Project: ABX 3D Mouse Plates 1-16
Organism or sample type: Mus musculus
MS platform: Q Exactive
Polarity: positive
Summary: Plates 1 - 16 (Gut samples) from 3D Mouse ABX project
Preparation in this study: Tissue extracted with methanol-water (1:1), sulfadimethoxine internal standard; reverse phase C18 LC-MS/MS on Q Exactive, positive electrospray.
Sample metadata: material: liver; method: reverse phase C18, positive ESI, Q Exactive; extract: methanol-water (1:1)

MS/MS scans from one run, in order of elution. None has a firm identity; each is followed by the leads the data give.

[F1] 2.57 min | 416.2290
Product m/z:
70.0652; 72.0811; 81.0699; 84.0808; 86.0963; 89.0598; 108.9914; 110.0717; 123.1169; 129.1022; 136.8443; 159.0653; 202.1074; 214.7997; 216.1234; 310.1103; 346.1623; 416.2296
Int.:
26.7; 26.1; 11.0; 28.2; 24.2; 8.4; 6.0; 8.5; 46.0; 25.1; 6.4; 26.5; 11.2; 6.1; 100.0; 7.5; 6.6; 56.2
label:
C4H8N+; C4H10N+; C6H9+; C5H10N+; C5H12N+; C4H9O2+; -; -; C9H15+; -; -; C7H11O4+; C9H16NO4+; -; C10H18NO4+; -; -; C20H34NO8+ precursor
Call: Best ion formula, uncertain: C20H34NO8+. (p = 0.68)

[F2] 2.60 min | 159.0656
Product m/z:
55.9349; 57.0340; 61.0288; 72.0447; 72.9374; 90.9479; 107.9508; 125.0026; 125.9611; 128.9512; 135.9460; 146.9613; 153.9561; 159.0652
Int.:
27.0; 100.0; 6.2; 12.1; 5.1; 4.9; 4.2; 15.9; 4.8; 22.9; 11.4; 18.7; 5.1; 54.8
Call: Best ion formula, uncertain: C7H11O4+. May be an in-source fragment.

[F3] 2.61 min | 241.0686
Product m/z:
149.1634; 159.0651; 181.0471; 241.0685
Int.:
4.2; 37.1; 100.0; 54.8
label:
-; C7H11O4+; C7H10NaO4+; C9H14NaO6+ precursor
Call: [M+Na]+ of C9H14O6; best candidate, uncertain: triacetin, CC(=O)OCC(COC(C)=O)OC(C)=O. (p = 0.69).
Ranked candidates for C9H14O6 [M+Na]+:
  triacetin, CC(=O)OCC(COC(C)=O)OC(C)=O 69%
  something else 31%

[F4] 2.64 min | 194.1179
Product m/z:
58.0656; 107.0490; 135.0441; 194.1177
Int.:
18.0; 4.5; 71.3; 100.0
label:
C3H8N+; C7H7O+; C8H7O2+; C11H16NO2+ precursor
Call: [M]+ of C11H16NO2; best candidate, uncertain: (4-carboxyphenyl)methyl-trimethylazanium, C[N+](C)(C)Cc1ccc(C(=O)O)cc1. (p = 0.58).
Ranked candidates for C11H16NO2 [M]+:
  (4-carboxyphenyl)methyl-trimethylazanium, C[N+](C)(C)Cc1ccc(C(=O)O)cc1 58%
  (3-carboxyphenyl)methyl-trimethylazanium, C[N+](C)(C)Cc1cccc(C(=O)O)c1 6%
  something else 36%

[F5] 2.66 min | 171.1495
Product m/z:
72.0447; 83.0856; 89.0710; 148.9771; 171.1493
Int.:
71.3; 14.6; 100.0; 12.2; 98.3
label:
C3H6NO+; C6H11+; C3H9N2O+; -; C9H19N2O+ precursor
Call: Ion C9H19N2O+, likely [M+H]+ of C9H18N2O; structure open. (p = 0.90).
Ranked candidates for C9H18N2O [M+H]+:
  3-Cyclohexyl-1,1-dimethylurea, CN(C)C(=O)NC1CCCCC1 28%
  something else 72%

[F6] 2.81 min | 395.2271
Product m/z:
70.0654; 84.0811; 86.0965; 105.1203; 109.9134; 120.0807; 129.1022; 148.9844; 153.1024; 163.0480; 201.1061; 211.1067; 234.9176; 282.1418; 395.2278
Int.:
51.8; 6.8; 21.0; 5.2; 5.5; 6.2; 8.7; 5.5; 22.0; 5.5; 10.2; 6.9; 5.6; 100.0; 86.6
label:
C4H8N+; C5H10N+; C5H12N+; -; -; C8H10N+; C6H13N2O+; -; C8H13N2O+; C6H8N2NaO2+; -; -; -; C11H21N3NaO4+; C17H32N4NaO5+ precursor
Call: Best ion formula, uncertain: C17H32N4NaO5+. (p = 0.54)

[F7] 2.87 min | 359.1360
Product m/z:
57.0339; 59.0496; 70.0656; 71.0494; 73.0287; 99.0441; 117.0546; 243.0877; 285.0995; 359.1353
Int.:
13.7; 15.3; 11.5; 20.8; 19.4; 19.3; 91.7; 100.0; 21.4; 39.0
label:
C3H5O+; C3H7O+; C4H8N+; C4H7O+; C3H5O2+; C5H7O2+; C5H9O3+; C12H11N4O2+; C14H13N4O3+; C17H19N4O5+ precursor
Call: [M+H]+ of C17H18N4O5; a weak lead is CC(=O)C(O)C(O)Cn1c2nc(=O)[nH]c(=O)c-2nc2cc(C)c(C)cc21 or something close to it. (p = 0.50).
Ranked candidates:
  CC(=O)C(O)C(O)Cn1c2nc(=O)[nH]c(=O)c-2nc2cc(C)c(C)cc21 as [M+H]+ 17%
  Cc1cc2nc3c(=O)[nH]c(=O)nc-3n(CC3OCC(O)C3O)c2cc1C as [M+H]+ 15%
  Riboflavin, Cc1cc2nc3c(=O)[nH]c(=O)nc-3n(CC(O)C(O)C(O)CO)c2cc1C as [M+H-H2O]+ 5%
  Cc1cc2nc3c(=O)[nH]c(=O)nc-3n(CC(O)C3COCO3)c2cc1C as [M+H]+ 4%
  something else 59%

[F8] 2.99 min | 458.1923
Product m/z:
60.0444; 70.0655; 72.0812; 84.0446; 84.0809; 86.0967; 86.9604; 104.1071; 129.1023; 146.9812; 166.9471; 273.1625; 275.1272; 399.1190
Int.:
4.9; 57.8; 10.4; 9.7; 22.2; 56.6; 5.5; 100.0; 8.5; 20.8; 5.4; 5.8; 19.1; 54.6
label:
C2H6NO+; C4H8N+; C4H10N+; C4H6NO+; C5H10N+; C5H12N+; -; C5H14NO+; C6H13N2O+; -; -; -; C16H19O4+; C20H19N2O7+
Call: Best ion formula, uncertain: C23H28N3O7+. The call may need more than this one scan. (p = 0.67).
Ranked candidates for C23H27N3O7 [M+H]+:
  Phe-Tyr-Glu, NC(Cc1ccccc1)C(=O)NC(Cc1ccc(O)cc1)C(=O)NC(CCC(=O)O)C(=O)O 14%
  Tyr-Phe-Glu, NC(Cc1ccc(O)cc1)C(=O)NC(Cc1ccccc1)C(=O)NC(CCC(=O)O)C(=O)O 7%
  something else 79%
